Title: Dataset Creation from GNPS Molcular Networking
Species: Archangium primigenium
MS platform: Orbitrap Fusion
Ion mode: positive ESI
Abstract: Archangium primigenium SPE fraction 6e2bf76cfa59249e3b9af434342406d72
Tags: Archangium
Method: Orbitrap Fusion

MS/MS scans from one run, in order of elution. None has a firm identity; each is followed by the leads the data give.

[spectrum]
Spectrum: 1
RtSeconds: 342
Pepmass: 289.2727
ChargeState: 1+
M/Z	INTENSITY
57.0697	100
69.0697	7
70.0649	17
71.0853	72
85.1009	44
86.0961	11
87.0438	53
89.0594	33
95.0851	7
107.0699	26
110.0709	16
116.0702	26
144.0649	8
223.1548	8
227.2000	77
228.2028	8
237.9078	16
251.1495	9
Small ions: 107.0699 C4H11O3+, 89.0594 C4H9O2+, 87.0438 C4H7O2+, 86.0961 C5H12N+, 85.1009 C6H13+, 71.0853 C5H11+, 70.0649 C4H8N+, 57.0697 C4H9+. Often a marker: 89.0594 (polyethylene glycol unit), 70.0649 (proline immonium); isomers are possible.

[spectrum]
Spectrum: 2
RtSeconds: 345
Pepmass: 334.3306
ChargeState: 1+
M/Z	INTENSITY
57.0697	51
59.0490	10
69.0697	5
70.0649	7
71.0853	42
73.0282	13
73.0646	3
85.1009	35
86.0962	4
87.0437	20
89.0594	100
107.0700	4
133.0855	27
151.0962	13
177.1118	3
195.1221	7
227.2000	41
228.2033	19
C19H44NO3+; most likely C19H40O3 as [M+NH4]+. No structure assigned.
Ranked candidates for C19H40O3 [M+NH4]+: 2-(2-pentadecoxyethoxy)ethanol, CCCCCCCCCCCCCCCOCCOCCO (0.46) | something else (0.54)

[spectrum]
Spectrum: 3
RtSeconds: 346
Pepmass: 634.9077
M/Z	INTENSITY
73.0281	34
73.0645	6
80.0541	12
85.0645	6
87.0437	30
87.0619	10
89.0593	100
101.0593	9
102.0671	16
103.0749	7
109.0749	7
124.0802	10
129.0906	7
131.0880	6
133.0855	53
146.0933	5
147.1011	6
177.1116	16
Small ions: 147.1011 C7H15O3+, 129.0906 C7H13O2+, 103.0749 C5H11O2+, 101.0593 C5H9O2+, 89.0593 C4H9O2+, 87.0437 C4H7O2+, 73.0645 C4H9O+, 73.0281 C3H5O2+. Often a marker: 89.0593 (polyethylene glycol unit); isomers are possible.

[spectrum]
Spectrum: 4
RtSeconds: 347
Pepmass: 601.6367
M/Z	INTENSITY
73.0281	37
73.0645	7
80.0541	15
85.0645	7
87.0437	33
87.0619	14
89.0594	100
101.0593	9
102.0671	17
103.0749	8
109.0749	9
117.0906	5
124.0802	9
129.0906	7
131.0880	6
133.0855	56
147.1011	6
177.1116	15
Small ions: 129.0906 C7H13O2+, 103.0749 C5H11O2+, 101.0593 C5H9O2+, 89.0594 C4H9O2+, 87.0437 C4H7O2+, 85.0645 C5H9O+, 73.0645 C4H9O+, 73.0281 C3H5O2+. Often a marker: 89.0594 (polyethylene glycol unit); isomers are possible.

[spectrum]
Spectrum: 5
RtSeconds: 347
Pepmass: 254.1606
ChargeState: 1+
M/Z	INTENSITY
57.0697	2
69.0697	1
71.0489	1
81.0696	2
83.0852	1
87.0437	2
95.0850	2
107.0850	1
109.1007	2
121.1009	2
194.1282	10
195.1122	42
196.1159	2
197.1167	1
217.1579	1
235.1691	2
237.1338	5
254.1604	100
Precursor loses NH3 to 237.1338. Small ions: 109.1007 C8H13+, 57.0697 C4H9+.

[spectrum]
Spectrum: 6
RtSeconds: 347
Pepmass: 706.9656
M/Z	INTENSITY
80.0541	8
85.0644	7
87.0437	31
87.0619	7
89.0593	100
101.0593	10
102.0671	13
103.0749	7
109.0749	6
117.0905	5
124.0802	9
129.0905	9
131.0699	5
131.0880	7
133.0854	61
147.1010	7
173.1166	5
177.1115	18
Small ions: 147.1010 C7H15O3+, 131.0699 C6H11O3+, 129.0905 C7H13O2+, 103.0749 C5H11O2+, 101.0593 C5H9O2+, 89.0593 C4H9O2+, 87.0437 C4H7O2+, 85.0644 C5H9O+. Often a marker: 89.0593 (polyethylene glycol unit); isomers are possible.

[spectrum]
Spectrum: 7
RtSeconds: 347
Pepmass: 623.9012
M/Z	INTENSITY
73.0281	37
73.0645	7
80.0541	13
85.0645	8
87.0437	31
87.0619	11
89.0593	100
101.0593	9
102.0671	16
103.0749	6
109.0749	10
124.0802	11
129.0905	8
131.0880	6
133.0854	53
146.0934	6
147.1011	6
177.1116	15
Small ions: 129.0905 C7H13O2+, 103.0749 C5H11O2+, 101.0593 C5H9O2+, 89.0593 C4H9O2+, 87.0437 C4H7O2+, 85.0645 C5H9O+, 73.0645 C4H9O+, 73.0281 C3H5O2+. Often a marker: 89.0593 (polyethylene glycol unit); isomers are possible.

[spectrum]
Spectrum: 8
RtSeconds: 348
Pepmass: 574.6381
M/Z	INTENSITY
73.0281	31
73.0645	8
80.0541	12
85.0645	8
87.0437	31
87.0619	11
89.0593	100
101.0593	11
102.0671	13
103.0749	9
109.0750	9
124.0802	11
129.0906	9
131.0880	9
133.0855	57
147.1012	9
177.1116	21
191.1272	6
Small ions: 147.1012 C7H15O3+, 129.0906 C7H13O2+, 103.0749 C5H11O2+, 101.0593 C5H9O2+, 89.0593 C4H9O2+, 87.0437 C4H7O2+, 73.0645 C4H9O+, 73.0281 C3H5O2+. Often a marker: 89.0593 (polyethylene glycol unit); isomers are possible.

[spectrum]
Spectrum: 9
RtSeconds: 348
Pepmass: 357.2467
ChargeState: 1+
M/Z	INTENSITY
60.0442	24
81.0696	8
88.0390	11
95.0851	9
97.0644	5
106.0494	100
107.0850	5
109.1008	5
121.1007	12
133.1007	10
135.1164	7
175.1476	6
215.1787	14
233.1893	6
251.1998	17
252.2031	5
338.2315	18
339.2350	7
Small ions: 135.1164 C10H15+, 121.1007 C9H13+, 107.0850 C8H11+, 106.0494 C3H8NO3+, 95.0851 C7H11+, 88.0390 C3H6NO2+, 81.0696 C6H9+, 60.0442 C2H6NO+.

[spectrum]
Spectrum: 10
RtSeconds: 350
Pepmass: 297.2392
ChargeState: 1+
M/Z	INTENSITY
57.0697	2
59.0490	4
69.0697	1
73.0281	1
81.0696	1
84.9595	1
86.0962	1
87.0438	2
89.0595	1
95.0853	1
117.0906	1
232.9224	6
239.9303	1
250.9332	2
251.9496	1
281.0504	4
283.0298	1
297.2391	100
Small ions: 117.0906 C6H13O2+, 95.0853 C7H11+, 87.0438 C4H7O2+, 86.0962 C5H12N+, 73.0281 C3H5O2+, 69.0697 C5H9+, 59.0490 C3H7O+, 57.0697 C4H9+. Often a marker: 86.0962 (leucine or isoleucine immonium); isomers are possible.

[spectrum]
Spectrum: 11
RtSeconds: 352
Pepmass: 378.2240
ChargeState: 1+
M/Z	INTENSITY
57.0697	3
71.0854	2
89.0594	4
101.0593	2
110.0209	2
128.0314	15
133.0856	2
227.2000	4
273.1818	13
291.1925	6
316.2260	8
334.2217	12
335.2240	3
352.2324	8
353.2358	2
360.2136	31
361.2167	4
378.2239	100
Precursor loses H2O to 360.2136. Small ions: 101.0593 C5H9O2+, 89.0594 C4H9O2+, 57.0697 C4H9+.

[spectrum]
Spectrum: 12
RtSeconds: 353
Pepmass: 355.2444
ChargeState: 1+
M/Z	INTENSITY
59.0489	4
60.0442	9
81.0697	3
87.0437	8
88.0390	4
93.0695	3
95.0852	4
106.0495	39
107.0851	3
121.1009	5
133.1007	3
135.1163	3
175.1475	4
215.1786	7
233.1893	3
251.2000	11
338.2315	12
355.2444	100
Small ions: 135.1163 C10H15+, 121.1009 C9H13+, 106.0495 C3H8NO3+, 95.0852 C7H11+, 88.0390 C3H6NO2+, 87.0437 C4H7O2+, 60.0442 C2H6NO+, 59.0489 C3H7O+.

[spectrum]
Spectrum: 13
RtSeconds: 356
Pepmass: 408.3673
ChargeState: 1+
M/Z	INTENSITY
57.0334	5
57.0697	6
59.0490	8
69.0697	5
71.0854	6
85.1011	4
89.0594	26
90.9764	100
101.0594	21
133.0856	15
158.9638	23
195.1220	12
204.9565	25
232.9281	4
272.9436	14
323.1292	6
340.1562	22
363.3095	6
Ion formula probably C22H50NO5+. This spectrum alone may not be enough to confirm it. Some main peaks are unassigned, so the spectrum may be mixed.

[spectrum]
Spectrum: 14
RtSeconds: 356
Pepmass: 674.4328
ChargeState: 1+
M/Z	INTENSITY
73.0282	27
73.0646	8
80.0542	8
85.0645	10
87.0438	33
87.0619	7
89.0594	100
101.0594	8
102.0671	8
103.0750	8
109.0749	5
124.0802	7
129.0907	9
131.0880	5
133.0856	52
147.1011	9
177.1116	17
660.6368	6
Tentative formulas, best first: C35H61N3NaO8+ (76% of fragment height). Small ions: 147.1011 C7H15O3+, 129.0907 C7H13O2+, 101.0594 C5H9O2+, 89.0594 C4H9O2+, 87.0438 C4H7O2+, 85.0645 C5H9O+, 73.0646 C4H9O+, 73.0282 C3H5O2+. Often a marker: 89.0594 (polyethylene glycol unit); isomers are possible.

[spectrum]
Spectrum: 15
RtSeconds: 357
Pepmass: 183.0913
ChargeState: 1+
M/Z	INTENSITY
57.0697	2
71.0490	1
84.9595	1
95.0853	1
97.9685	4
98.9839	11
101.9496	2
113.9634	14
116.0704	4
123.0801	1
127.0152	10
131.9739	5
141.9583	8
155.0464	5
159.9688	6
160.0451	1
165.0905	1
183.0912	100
Small ions: 95.0853 C7H11+, 57.0697 C4H9+.
